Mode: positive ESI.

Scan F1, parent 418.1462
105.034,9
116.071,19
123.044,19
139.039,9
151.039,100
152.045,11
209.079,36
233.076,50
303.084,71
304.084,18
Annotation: C21H24NO8+; most likely C21H23NO8 as [M+H]+. No structure assigned. Likely class: Flavonoids. This scan alone may not settle the call. Confidence 0.87. Eluted at 2.4 min.
Peak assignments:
105.034 = C7H5O+
116.071 = C5H10NO2+
123.044 = C7H7O2+
139.039 = C7H7O3+
151.039 = C8H7O3+
209.079 = C11H13O4+
303.084 = C16H15O6+ (loss of C5H9NO2)
304.084 = C15H14NO6+ (loss of C6H10O2)
Chance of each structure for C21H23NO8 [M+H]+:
O=C(O)C1CCCN1Cc1c(O)cc(O)c2c1OC(c1ccc(O)c(O)c1)C(O)C2 (in silico) (0.14)
none of these (0.86)

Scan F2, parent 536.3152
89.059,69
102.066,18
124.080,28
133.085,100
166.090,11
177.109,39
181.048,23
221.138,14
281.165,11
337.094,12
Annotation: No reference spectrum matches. Formula: undetermined. Small ions: 89.059 C4H9O2+. Eluted at 4.0 min.

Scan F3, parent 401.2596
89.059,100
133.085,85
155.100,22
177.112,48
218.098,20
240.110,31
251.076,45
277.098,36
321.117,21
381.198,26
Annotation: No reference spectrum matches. Formula: undetermined. Small ions: 89.059 C4H9O2+. Eluted at 3.7 min.

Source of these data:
Source: Homo sapiens
MS platform: maXis
Preparation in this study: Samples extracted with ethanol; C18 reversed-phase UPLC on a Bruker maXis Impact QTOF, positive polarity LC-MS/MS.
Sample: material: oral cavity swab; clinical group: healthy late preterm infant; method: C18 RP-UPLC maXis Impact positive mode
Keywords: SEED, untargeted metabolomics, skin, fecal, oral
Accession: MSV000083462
